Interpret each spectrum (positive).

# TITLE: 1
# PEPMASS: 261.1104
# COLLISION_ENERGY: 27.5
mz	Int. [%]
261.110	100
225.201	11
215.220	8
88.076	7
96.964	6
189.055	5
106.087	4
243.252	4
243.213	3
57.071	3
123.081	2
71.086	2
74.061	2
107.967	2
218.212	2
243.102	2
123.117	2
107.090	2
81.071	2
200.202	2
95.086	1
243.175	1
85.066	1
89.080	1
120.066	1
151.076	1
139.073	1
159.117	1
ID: Fragments with one fitting formula: 159.117 C12H15+, 123.117 C9H15+, 123.081 C8H11O+, 120.066 C4H10NO3+, 106.087 C4H12NO2+, 95.086 C7H11+, 88.076 C4H10NO+, 85.066 C5H9O+, 81.071 C6H9+, 74.061 C3H8NO+, 71.086 C5H11+. Eluted at 1.0 min.

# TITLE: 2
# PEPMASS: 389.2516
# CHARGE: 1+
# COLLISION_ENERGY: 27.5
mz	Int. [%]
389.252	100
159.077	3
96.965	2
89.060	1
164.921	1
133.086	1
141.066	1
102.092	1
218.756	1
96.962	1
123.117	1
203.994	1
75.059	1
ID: Fragments with one fitting formula: 159.077 C6H11N2O3+, 141.066 C6H9N2O2+, 133.086 C6H13O3+, 123.117 C9H15+, 102.092 C5H12NO+, 89.060 C4H9O2+. Commonly read as 133.086 (polyethylene glycol unit), 89.060 (polyethylene glycol unit), though other structures fit. Eluted at 0.9 min.

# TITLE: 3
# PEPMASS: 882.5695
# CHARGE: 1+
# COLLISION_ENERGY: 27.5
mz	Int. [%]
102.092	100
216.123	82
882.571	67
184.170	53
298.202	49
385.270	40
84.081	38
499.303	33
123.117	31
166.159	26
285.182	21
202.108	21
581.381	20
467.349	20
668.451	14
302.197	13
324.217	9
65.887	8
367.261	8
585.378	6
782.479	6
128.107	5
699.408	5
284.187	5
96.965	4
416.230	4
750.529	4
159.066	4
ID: Fragments with one fitting formula: 166.159 C11H20N+, 128.107 C7H14NO+, 123.117 C9H15+, 102.092 C5H12NO+, 84.081 C5H10N+. Commonly read as 84.081 (lysine or pipecolate immonium), though other structures fit. Eluted at 0.9 min.

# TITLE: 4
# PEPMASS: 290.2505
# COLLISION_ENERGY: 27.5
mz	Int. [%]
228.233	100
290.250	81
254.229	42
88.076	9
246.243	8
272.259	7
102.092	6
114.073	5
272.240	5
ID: Precursor loses 2 H2O to 254.229. Fragments with one fitting formula: 102.092 C5H12NO+, 88.076 C4H10NO+. The spectrum may be mixed. Eluted at 0.9 min.

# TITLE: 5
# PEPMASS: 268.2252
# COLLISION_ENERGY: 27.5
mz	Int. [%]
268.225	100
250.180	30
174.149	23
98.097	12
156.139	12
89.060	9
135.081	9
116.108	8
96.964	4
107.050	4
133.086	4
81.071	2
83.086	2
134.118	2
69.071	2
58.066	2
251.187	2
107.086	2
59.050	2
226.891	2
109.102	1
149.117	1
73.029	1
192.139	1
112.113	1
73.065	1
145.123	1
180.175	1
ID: Fragments with one fitting formula: 174.149 C9H20NO2+, 134.118 C6H16NO2+, 116.108 C6H14NO+, 89.060 C4H9O2+. Commonly read as 89.060 (polyethylene glycol unit), though other structures fit. The spectrum may be mixed. Eluted at 1.0 min.

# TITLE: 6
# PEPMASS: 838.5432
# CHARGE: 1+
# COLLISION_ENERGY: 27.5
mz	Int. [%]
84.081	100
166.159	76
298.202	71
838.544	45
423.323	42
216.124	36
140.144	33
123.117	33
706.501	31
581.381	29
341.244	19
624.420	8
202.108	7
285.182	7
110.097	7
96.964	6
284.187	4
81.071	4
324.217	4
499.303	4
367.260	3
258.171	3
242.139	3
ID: Precursor loses C5H8O4 to 706.501. Fragments with one fitting formula: 166.159 C11H20N+, 140.144 C9H18N+, 123.117 C9H15+, 110.097 C7H12N+, 84.081 C5H10N+. Commonly read as 84.081 (lysine or pipecolate immonium), though other structures fit. Eluted at 0.9 min.

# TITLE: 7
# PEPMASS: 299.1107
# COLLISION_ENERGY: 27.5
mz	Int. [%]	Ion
299.111	100	C12H20NaO7+ (precursor)
211.058	8	C8H12NaO5+ (C4H8O2 lost)
164.921	6
258.167	6
271.080	5	C10H16NaO7+ (C2H4 lost)
123.117	4	C9H15+
81.071	4	C6H9+
58.066	4
95.086	4	C7H11+
57.071	4	C4H9+
96.964	4
83.086	3	C6H11+
171.126	3
225.074	3	C9H14NaO5+ (C3H6O2 lost)
175.149	3
109.102	2	C8H13+
135.117	2	C10H15+
193.159	2
85.066	2	C5H9O+
137.097	2	C9H13O+
69.071	2	C5H9+
133.102	2	C10H13+
67.055	2	C5H7+
221.153	2
97.102	2	C7H13+
161.133	2
123.081	2	C8H11O+
83.050	2	C5H7O+
ID: [M+Na]+ of C12H20O7; best candidate, uncertain: Triethyl citrate, CCOC(=O)CC(O)(CC(=O)OCC)C(=O)OCC. This scan alone may not settle the call. Eluted at 0.9 min.
Possible structures for C12H20O7 [M+Na]+ (probability): 0.52 Triethyl citrate, CCOC(=O)CC(O)(CC(=O)OCC)C(=O)OCC | 0.48 not listed

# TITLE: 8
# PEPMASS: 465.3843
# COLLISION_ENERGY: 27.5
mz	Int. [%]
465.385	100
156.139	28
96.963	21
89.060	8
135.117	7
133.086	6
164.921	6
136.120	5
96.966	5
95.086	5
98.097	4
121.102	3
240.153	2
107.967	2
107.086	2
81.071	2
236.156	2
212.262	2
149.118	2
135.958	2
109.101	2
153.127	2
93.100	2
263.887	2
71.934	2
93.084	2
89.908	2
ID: Fragments with one fitting formula: 156.139 C9H18NO+, 149.118 C7H17O3+, 135.117 C10H15+, 133.086 C6H13O3+, 121.102 C9H13+, 109.101 C8H13+, 107.086 C8H11+, 98.097 C6H12N+, 95.086 C7H11+, 89.060 C4H9O2+, 81.071 C6H9+. Commonly read as 133.086 (polyethylene glycol unit), 89.060 (polyethylene glycol unit), though other structures fit. Eluted at 0.9 min.

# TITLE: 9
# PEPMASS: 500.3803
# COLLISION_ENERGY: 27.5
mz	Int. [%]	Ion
59.050	100	C3H7O+
117.092	65	C6H13O2+
101.097	34	C6H13O+
251.103	25
216.124	22	C10H18NO4+
237.113	21	C13H17O4+
175.133	14	C9H19O3+
202.108	12	C9H16NO4+
123.117	12	C9H15+
65.899	12
159.077	12
115.076	12	C6H11O2+
57.034	9	C3H5O+
217.127	9
99.081	8	C6H11O+
87.045	7	C4H7O2+
367.187	7
81.071	6	C6H9+
84.081	6
75.045	6	C3H7O2+
96.964	6
83.086	6	C6H11+
177.149	6	C9H21O3+
293.175	6
164.921	6
140.068	5
218.129	4
193.061	4
ID: Tentative composition C24H54NO9+. This spectrum alone may not be enough to confirm it. Eluted at 1.0 min.

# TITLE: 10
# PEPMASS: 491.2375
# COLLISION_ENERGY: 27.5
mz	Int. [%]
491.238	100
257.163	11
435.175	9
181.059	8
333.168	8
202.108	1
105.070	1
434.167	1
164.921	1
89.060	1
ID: Precursor loses C4H8 to 435.175. Ranked ion formulas (unconfirmed): C23H36N2NaO8+, score 0.82. Top candidate: [M+Na]+ of C23H36N2O8. Assuming C23H36N2NaO8+: fragments: 435.175 C19H28N2NaO8+, 257.163 C14H22N2NaO+, 202.108 C9H16NO4+, 181.059 C6H10N2NaO3+, 105.070 C8H9+, 89.060 C4H9O2+. Eluted at 1.0 min.

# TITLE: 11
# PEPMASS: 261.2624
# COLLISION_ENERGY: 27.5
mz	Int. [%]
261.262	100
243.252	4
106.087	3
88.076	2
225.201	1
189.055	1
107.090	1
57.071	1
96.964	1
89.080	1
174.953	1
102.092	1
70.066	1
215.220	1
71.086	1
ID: The ion is C15H34NO2+. The selected precursor is its M+1 isotope peak. Eluted at 1.0 min.

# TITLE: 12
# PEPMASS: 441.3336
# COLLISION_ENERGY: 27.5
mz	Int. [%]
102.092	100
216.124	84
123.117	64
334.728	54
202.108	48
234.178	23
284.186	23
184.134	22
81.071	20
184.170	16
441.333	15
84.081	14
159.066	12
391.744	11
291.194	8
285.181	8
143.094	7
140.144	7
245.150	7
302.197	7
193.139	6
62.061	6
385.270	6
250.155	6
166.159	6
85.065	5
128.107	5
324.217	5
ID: Fragments with one fitting formula: 166.159 C11H20N+, 159.066 C7H11O4+, 140.144 C9H18N+, 128.107 C7H14NO+, 123.117 C9H15+, 102.092 C5H12NO+, 85.065 C5H9O+, 84.081 C5H10N+, 81.071 C6H9+. The spectrum may be mixed. Eluted at 1.0 min.

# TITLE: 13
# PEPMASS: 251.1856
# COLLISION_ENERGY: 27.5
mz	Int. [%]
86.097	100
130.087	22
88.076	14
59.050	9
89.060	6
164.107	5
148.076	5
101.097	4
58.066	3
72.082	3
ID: Fragments with one fitting formula: 89.060 C4H9O2+, 88.076 C4H10NO+, 86.097 C5H12N+. Commonly read as 86.097 (leucine or isoleucine immonium), though other structures fit. The spectrum may be mixed. Eluted at 1.0 min.

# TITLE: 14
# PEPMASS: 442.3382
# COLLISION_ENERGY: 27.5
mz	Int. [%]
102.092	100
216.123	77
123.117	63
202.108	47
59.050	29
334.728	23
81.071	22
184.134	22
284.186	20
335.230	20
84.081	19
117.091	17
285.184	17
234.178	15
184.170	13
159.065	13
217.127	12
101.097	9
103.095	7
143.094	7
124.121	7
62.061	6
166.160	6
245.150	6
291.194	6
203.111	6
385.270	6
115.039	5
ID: Tentative composition C24H45N2O5+. The selected precursor is its M+1 isotope peak. The spectrum may be mixed. Eluted at 1.0 min.

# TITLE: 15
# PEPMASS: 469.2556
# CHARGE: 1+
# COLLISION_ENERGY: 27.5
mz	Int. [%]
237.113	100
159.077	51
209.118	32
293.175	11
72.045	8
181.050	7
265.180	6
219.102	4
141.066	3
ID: Ranked ion formulas (unconfirmed): C23H37N2O8+, score 0.84. Top candidate: [M+H]+ of C23H36N2O8. Assuming C23H37N2O8+: peaks explained: 293.175 C17H25O4+, 265.180 C16H25O3+, 237.113 C13H17O4+, 209.118 C12H17O3+, 181.050 C9H9O4+, 159.077 C6H11N2O3+, 72.045 C3H6NO+. Eluted at 1.0 min.

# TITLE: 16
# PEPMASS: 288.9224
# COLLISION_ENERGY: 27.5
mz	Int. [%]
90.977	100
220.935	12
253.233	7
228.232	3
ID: Reads as inorganic or metal-containing ion. Eluted at 0.9 min.

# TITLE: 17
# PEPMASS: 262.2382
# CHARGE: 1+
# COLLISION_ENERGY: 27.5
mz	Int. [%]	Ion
262.238	100	C14H32NO3+ (precursor)
214.217	30	C13H28NO+ (CH4O2 lost)
122.082	9	C4H12NO3+
74.061	7	C3H8NO+
58.066	3	C3H8N+
56.050	3	C3H6N+
118.087	2	C5H12NO2+
57.071	2	C4H9+
88.076	2	C4H10NO+
244.228	2	C14H30NO2+ (H2O lost)
85.102	1	C6H13+
86.061	1	C4H8NO+
71.086	1
ID: Tentatively N,N-bis(2-hydroxyethyl)decan-1-amine oxide, CCCCCCCCCC[N+]([O-])(CCO)CCO or a related isomer (C14H31NO3, [M+H]+). Eluted at 1.0 min.
Possible structures for C14H31NO3 [M+H]+ (probability): 0.64 N,N-bis(2-hydroxyethyl)decan-1-amine oxide, CCCCCCCCCC[N+]([O-])(CCO)CCO | 0.36 not listed

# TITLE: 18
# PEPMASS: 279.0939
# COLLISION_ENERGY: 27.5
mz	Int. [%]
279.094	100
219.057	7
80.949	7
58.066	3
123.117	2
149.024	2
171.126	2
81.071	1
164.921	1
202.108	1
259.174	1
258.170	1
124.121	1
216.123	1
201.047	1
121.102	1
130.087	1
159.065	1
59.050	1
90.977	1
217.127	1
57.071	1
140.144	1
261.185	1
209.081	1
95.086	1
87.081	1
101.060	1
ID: Tentative composition C18H16OP+. The spectrum may be mixed. Eluted at 1.0 min.

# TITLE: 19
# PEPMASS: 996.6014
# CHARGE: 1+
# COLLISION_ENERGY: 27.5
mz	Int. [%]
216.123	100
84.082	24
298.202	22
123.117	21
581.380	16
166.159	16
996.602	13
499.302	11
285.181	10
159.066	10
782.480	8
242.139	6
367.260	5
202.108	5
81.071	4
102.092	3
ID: Fragments with one fitting formula: 166.159 C11H20N+, 159.066 C7H11O4+, 123.117 C9H15+, 84.082 C5H10N+. Commonly read as 84.082 (lysine or pipecolate immonium), though other structures fit. Eluted at 0.9 min.

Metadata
Source: Homo sapiens
Acquired on: Thermo Q Exactive Orbitrap
Study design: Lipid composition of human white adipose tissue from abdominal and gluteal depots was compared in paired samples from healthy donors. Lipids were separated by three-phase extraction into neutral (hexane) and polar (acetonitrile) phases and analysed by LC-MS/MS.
Sample: extract: acetonitrile phase (polar lipids); material: adipose tissue; clinical group: healthy; chromatography: Reversed phase; Thermo Accucore C18 (150 x 2.1mm,2.6um); extraction phase: ACN
Data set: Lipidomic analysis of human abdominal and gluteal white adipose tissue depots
